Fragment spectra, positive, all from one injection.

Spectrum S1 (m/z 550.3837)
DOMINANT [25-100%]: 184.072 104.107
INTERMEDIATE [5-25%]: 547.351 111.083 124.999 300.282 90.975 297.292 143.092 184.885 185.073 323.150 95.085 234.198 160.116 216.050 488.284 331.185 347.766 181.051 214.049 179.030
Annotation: Probably LPC 20:1, C28H56NO7P, as [M+H]+. It comes off at 6.7 min.
Assigned peaks: 331.185 = C13H32O7P+; 184.072 = C5H15NO4P+; 124.999 = C2H6O4P+; 104.107 = C5H14NO+; 95.085 = C7H11+

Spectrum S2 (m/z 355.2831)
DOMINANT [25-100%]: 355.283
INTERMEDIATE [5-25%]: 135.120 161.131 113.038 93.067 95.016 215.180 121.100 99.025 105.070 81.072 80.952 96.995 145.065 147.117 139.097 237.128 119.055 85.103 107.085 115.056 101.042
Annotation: Ion formula probably C21H39O4+. This scan alone may not settle the call. It comes off at 6.7 min.

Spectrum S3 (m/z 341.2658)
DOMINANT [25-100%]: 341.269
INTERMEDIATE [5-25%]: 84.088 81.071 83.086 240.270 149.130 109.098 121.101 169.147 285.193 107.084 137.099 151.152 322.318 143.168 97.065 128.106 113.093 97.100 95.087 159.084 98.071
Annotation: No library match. No confident formula. Small ions: 121.101 C9H13+, 97.100 C7H13+, 83.086 C6H11+, 81.071 C6H9+. It comes off at 6.7 min.

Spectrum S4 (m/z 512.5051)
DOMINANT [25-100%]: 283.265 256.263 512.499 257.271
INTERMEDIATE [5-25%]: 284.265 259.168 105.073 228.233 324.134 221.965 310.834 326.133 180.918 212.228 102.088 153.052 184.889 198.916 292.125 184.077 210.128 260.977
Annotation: Ion formula probably C32H66NO3+. It comes off at 6.7 min.

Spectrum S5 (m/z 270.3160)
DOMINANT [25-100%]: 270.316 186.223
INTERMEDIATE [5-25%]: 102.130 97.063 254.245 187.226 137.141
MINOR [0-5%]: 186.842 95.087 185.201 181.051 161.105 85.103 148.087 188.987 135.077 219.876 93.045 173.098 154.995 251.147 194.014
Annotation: The ion is C18H40N+. It comes off at 6.8 min.

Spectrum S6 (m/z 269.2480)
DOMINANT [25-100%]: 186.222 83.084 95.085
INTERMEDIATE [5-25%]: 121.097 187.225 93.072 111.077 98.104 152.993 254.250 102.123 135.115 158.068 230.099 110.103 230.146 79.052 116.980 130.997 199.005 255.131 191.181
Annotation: Ion formula probably C17H33O2+. Some main peaks are unassigned, so the spectrum may be mixed. It comes off at 6.8 min.

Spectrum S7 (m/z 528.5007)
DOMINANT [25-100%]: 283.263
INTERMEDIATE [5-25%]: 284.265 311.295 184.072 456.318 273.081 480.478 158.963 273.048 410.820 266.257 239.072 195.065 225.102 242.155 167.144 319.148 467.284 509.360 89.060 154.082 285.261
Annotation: Ion formula probably C32H66NO4+. This scan alone may not settle the call. It comes off at 6.8 min.

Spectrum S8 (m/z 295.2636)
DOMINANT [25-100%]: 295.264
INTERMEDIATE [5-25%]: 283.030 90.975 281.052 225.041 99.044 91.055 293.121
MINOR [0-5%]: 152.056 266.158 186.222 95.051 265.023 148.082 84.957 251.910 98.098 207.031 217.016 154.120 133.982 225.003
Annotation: Ion formula probably C19H35O2+. It comes off at 6.8 min.

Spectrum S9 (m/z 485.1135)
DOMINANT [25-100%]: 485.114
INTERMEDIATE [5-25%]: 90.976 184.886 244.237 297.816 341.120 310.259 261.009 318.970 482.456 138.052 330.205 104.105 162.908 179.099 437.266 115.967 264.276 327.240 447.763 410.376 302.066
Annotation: The ion is C23H21F3N2NaO3S+. This ion alone may not settle the call. It comes off at 6.8 min.

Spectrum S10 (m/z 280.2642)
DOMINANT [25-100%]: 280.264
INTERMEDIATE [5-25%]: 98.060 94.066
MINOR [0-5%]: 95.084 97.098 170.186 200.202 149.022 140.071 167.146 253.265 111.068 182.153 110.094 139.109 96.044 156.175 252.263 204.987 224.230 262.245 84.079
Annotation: Ion formula probably C18H34NO+. It comes off at 6.8 min.

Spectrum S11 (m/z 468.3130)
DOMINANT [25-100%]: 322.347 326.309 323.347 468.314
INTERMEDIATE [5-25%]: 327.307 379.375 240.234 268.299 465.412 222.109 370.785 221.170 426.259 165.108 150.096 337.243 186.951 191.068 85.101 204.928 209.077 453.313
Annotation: Ion formula probably C29H42NO4+. This scan alone may not settle the call. Some main peaks are unassigned, so the spectrum may be mixed. It comes off at 6.9 min.

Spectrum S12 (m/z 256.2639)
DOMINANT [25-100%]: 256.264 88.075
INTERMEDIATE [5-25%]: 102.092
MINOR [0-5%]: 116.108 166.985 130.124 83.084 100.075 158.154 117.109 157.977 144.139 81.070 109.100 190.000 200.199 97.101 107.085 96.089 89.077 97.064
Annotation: Likely Palmitamide, CCCCCCCCCCCCCCCC(N)=O or a close isomer (C16H33NO, [M+H]+). Likely class: Fatty Acyls. It comes off at 6.9 min.
Assigned peaks: 256.264 = C16H34NO+ precursor; 200.199 = C12H26NO+; 158.154 = C9H20NO+; 144.139 = C8H18NO+; 116.108 = C6H14NO+; 109.100 = C8H13+; 107.085 = C8H11+; 102.092 = C5H12NO+; 100.075 = C5H10NO+; 97.101 = C7H13+; 97.064 = C6H9O+; 88.075 = C4H10NO+; 81.070 = C6H9+
Ranked candidates for C16H33NO [M+H]+: 0.72 Palmitamide, CCCCCCCCCCCCCCCC(N)=O; 0.28 not listed

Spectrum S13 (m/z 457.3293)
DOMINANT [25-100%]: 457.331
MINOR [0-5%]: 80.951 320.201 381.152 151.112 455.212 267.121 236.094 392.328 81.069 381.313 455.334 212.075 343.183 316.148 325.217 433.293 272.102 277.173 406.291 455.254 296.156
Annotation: Ion formula probably C27H46NaO4+. This ion alone may not settle the call. It comes off at 6.9 min.

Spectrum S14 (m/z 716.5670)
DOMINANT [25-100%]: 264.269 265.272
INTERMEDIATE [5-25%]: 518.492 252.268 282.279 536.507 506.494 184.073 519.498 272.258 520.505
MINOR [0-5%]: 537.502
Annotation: Probably HexCer 34:1;O3, C40H77NO9, as [M+H]+. It comes off at 6.9 min.
Assigned peaks: 537.502 = C38H65O+; 536.507 = C34H66NO3+; 520.505 = C34H66NO2+; 518.492 = C34H64NO2+; 506.494 = C33H64NO2+; 282.279 = C18H36NO+; 272.258 = C16H34NO2+; 264.269 = C18H34N+; 252.268 = C17H34N+

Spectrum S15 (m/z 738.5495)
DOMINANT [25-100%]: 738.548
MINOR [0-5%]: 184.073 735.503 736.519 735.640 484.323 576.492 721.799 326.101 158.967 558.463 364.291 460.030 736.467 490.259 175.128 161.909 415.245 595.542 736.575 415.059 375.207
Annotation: Ion formula probably C42H77NO7P+. This scan alone may not settle the call. It comes off at 6.9 min.

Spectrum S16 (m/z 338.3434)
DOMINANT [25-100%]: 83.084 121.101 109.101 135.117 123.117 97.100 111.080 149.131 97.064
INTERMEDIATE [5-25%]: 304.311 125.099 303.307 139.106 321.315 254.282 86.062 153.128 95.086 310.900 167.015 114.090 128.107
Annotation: C22H44NO+; most likely C22H43NO as [M+H]+. No structure assigned. It comes off at 6.9 min.
Assigned peaks: 321.315 = C22H41O+; 254.282 = C17H36N+; 153.128 = C10H17O+; 149.131 = C11H17+; 135.117 = C10H15+; 128.107 = C7H14NO+; 123.117 = C9H15+; 121.101 = C9H13+; 114.090 = C6H12NO+; 111.080 = C7H11O+; 109.101 = C8H13+; 97.100 = C7H13+; 97.064 = C6H9O+; 95.086 = C7H11+; 83.084 = C6H11+

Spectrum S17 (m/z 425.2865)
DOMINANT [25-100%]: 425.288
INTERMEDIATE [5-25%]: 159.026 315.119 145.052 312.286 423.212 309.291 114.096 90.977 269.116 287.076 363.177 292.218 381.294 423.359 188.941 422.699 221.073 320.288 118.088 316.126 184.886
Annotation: Ion formula probably C22H42NaO6+. This scan alone may not settle the call. It comes off at 7.0 min.

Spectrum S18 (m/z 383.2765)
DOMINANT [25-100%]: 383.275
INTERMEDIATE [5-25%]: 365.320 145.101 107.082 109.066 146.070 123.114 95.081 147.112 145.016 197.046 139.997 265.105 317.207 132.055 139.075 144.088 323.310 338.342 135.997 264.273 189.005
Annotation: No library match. No confident formula. Small ions: 147.112 C6H15N2O2+, 145.101 C11H13+. It comes off at 7.0 min.

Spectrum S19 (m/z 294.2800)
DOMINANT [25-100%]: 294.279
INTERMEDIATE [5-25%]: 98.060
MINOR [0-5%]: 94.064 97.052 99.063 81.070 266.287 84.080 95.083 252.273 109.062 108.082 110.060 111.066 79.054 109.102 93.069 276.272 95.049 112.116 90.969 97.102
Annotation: The ion is C19H36NO+. This scan alone may not settle the call. It comes off at 7.0 min.
Assigned peaks: 294.279 = C19H36NO+ precursor; 110.060 = C6H8NO+; 98.060 = C5H8NO+; 97.102 = C7H13+; 95.049 = C6H7O+; 93.069 = C7H9+; 84.080 = C5H10N+; 81.070 = C6H9+; 79.054 = C6H7+
Ranked candidates for C19H35NO [M+H]+: 0.12 hydroxy perhexiline, OC1CCC(C(CC2CCCCN2)C2CCCCC2)CC1; 0.03 CCCCNC1CCC(C)=CCC(C)(C)C=CC(O)C1C; 0.85 not listed

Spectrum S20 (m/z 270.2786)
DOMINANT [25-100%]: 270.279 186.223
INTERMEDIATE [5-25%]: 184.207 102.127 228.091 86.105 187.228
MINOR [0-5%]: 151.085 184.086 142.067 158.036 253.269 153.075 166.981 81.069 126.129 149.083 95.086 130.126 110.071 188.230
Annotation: Ion formula probably C17H36NO+. It comes off at 7.0 min.
Assigned peaks: 270.279 = C17H36NO+ precursor; 186.223 = C12H28N+; 184.207 = C12H26N+; 102.127 = C6H16N+; 95.086 = C7H11+; 81.069 = C6H9+

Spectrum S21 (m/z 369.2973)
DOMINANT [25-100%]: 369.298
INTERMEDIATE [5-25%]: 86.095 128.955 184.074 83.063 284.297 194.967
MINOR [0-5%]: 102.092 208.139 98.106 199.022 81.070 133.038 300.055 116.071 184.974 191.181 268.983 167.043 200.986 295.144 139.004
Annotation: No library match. No confident formula. Small ions: 116.071 C5H10NO2+, 86.095 C5H12N+, 81.070 C6H9+. It comes off at 7.0 min.

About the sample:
Source: Bacteroides caccae
Acquired on: maXis
Extract: methanol
Time: 72 h anaerobic incubation
Medium: fecal culture medium with bile salts
Material: bacterial culture
Method: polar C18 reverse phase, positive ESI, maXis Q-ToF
Strain: Bacteroides caccae CL03T12C61
Title: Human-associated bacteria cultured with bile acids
